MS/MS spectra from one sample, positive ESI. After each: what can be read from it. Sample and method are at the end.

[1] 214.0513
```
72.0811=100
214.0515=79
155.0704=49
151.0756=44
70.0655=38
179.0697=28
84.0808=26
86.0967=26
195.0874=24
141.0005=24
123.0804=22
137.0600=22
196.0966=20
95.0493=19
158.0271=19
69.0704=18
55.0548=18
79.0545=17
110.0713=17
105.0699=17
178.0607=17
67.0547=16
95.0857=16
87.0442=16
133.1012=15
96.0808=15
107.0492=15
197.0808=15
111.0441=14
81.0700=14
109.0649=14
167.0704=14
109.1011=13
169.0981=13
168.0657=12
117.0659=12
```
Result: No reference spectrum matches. No confident formula. Low-mass fragments fit 96.0808 C6H10N+. RT 44 s.

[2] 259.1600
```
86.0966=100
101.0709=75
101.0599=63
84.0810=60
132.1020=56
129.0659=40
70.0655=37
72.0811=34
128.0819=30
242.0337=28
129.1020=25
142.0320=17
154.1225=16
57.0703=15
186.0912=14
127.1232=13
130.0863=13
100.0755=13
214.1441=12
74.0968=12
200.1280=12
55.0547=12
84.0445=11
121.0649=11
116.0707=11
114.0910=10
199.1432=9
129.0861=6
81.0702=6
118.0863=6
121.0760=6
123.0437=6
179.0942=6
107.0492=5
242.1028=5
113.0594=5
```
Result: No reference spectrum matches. No confident formula. Low-mass fragments fit 101.0709 C4H9N2O+, 86.0966 C5H12N+, 84.0810 C5H10N+. Often a marker: 86.0966 (leucine or isoleucine immonium), 84.0810 (lysine or pipecolate immonium); isomers are possible. RT 44 s.

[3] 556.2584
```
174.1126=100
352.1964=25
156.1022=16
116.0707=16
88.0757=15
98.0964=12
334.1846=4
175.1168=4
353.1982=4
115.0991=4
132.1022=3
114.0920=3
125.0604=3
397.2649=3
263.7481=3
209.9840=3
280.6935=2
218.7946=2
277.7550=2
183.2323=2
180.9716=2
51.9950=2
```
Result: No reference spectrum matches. No confident formula. Low-mass fragments fit 156.1022 C8H14NO2+, 116.0707 C5H10NO2+, 88.0757 C4H10NO+. RT 45 s.

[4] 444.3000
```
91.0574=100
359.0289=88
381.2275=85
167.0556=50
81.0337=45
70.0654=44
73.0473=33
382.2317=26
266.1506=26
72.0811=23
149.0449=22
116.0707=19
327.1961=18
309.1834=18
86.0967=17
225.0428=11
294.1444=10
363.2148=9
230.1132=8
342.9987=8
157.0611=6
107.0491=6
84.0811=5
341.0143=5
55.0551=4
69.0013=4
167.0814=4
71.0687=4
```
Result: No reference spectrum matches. No confident formula. Low-mass fragments fit 81.0337 C5H5O+, 72.0811 C4H10N+, 70.0654 C4H8N+. Often a marker: 70.0654 (proline immonium); isomers are possible. RT 45 s.

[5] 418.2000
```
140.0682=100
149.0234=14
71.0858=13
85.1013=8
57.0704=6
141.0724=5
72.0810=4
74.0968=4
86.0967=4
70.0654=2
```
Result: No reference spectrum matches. No confident formula. Low-mass fragments fit 85.1013 C6H13+, 71.0858 C5H11+, 57.0704 C4H9+. RT 48 s.

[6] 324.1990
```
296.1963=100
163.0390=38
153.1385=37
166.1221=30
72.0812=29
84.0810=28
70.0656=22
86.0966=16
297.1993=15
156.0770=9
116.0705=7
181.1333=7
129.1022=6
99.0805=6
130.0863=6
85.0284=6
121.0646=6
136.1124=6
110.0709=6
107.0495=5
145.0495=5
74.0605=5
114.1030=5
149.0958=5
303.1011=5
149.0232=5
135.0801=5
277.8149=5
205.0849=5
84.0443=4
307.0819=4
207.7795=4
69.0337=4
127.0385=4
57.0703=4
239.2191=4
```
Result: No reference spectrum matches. No confident formula. Low-mass fragments fit 153.1385 C9H17N2+, 84.0810 C5H10N+, 72.0812 C4H10N+. Often a marker: 84.0810 (lysine or pipecolate immonium); isomers are possible. RT 48 s.

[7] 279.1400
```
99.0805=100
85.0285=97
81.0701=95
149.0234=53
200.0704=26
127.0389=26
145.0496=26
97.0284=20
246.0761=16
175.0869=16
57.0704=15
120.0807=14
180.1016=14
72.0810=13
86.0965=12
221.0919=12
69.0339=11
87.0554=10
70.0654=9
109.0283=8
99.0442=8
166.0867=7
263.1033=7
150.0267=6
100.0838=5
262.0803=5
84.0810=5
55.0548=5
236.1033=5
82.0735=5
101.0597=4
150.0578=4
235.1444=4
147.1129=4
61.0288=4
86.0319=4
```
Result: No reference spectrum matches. No confident formula. Low-mass fragments fit 85.0285 C4H5O2+, 81.0701 C6H9+, 57.0704 C4H9+. RT 49 s.

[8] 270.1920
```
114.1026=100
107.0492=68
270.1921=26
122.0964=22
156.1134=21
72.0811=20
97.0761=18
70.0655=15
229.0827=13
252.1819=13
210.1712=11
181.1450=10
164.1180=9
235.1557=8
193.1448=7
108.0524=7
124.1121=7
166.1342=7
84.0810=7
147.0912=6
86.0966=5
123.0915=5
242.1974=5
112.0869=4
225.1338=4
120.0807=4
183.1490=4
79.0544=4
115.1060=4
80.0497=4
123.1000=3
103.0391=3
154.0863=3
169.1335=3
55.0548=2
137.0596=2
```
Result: Assigned ions: 114.1026 C5H12N3+, 107.0492 C7H7O+. Ion formula probably C12H24N5O2+. (p = 0.69). RT 50 s.
Structure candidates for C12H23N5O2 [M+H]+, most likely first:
  cyclo(L-Leu-Arg), CC(C)CC1NC(=O)C(CCCNC(=N)N)NC1=O (0.10)
  something else (0.90)

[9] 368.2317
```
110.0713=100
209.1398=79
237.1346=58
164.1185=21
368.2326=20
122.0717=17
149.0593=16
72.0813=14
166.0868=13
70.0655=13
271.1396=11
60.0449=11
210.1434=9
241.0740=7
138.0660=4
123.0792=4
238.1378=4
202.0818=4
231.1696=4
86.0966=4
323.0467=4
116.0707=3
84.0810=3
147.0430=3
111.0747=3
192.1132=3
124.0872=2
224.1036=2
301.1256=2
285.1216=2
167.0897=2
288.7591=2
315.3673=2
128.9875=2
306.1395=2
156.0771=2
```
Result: Peaks explained: 237.1346 C11H17N4O2+, 209.1398 C10H17N4O+, 110.0713 C5H8N3+. Ion C17H30N5O4+, likely [M+H]+ of C17H29N5O4; structure open. (p = 0.95). RT 50 s.
Structure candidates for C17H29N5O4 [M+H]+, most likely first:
  CCC(C)C(NC(=O)C(NC(=O)C(N)Cc1cnc[nH]1)C(C)C)C(=O)O (0.17)
  CC(C)CC(NC(=O)C(NC(=O)C(N)Cc1cnc[nH]1)C(C)C)C(=O)O (0.06)
  something else (0.77)

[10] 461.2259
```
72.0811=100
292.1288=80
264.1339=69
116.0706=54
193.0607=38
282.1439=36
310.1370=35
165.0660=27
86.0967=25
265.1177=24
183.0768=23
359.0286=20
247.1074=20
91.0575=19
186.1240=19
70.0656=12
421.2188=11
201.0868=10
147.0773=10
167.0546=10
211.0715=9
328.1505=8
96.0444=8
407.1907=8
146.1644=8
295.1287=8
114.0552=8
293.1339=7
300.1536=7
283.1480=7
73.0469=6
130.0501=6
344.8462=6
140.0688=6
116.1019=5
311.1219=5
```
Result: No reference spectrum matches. No confident formula. Low-mass fragments fit 116.0706 C5H10NO2+, 86.0967 C5H12N+, 72.0811 C4H10N+. Often a marker: 86.0967 (leucine or isoleucine immonium); isomers are possible. RT 50 s.

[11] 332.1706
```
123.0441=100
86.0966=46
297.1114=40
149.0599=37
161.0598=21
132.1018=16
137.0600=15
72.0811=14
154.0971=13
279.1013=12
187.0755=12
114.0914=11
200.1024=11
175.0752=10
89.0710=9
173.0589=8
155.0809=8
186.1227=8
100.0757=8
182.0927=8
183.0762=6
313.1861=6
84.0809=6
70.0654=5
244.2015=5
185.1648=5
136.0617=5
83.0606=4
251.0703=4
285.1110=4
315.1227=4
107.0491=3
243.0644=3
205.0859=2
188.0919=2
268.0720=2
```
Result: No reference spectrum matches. No confident formula. Low-mass fragments fit 154.0971 C7H12N3O+, 86.0966 C5H12N+, 72.0811 C4H10N+. Often a marker: 86.0966 (leucine or isoleucine immonium); isomers are possible. RT 52 s.

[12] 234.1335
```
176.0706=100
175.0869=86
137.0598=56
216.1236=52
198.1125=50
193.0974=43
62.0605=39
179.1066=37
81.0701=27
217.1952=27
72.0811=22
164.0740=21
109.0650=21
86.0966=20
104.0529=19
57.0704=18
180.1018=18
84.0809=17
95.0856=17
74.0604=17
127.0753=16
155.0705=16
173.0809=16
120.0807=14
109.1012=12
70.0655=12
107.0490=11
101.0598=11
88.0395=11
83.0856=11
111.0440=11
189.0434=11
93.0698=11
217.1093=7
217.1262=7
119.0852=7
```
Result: Peaks explained: 216.1236 C10H18NO4+, 198.1125 C10H16NO3+, 137.0598 C8H9O2+, 81.0701 C6H9+, 72.0811 C4H10N+, 62.0605 C2H8NO+. Ion C10H20NO5+, likely [M+H]+ of C10H19NO5; structure open. (p = 0.94). RT 52 s.

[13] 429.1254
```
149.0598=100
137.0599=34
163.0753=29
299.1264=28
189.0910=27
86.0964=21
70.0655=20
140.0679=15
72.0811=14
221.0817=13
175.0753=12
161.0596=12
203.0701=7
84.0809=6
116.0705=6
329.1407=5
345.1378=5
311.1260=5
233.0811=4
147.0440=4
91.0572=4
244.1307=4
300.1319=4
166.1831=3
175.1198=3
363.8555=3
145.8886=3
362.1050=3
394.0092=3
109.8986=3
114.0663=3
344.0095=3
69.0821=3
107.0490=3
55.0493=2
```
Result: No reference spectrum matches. No confident formula. Low-mass fragments fit 86.0964 C5H12N+, 72.0811 C4H10N+, 70.0655 C4H8N+. Often a marker: 86.0964 (leucine or isoleucine immonium), 70.0655 (proline immonium); isomers are possible. RT 54 s.

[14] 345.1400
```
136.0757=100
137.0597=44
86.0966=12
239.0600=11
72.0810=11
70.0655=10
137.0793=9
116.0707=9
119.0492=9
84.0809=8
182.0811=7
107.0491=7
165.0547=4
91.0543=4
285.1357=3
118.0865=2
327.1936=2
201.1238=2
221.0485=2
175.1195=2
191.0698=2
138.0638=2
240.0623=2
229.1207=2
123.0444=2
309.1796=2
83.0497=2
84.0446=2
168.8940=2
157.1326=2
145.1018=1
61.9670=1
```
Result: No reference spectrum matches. Formula candidates: C13H21N4O7+, score 0.12. Low-mass fragments fit 86.0966 C5H12N+, 72.0810 C4H10N+, 70.0655 C4H8N+. RT 55 s.

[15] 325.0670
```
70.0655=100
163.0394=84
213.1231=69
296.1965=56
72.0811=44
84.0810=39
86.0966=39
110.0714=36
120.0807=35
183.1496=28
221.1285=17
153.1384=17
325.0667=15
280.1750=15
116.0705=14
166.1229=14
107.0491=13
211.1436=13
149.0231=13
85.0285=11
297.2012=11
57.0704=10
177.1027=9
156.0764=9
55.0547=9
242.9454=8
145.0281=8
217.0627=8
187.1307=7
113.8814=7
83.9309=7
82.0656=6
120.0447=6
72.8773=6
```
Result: Possibly a dimer of the ion at 163.0394. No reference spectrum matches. Formula candidates: C14H17N2O3S2+, score 0.14. Low-mass fragments fit 84.0810 C5H10N+, 72.0811 C4H10N+, 70.0655 C4H8N+. Often a marker: 84.0810 (lysine or pipecolate immonium), 70.0655 (proline immonium); isomers are possible. RT 55 s.

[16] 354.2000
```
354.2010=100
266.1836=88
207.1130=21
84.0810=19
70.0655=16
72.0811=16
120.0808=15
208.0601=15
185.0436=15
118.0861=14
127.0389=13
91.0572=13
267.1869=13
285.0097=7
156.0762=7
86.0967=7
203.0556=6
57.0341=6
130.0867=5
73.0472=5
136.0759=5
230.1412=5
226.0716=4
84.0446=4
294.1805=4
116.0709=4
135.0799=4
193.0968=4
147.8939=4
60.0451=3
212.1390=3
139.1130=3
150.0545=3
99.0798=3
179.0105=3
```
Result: Ion C15H29N3NaO5+, likely [M+Na]+ of C15H29N3O5; structure open. Another ion of the same compound would help confirm this. (p = 0.73). RT 55 s.

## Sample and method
Sample origin: Rattus norvegicus
Acquired on: Q Exactive
Material: feces
Study: ONR RatStudy
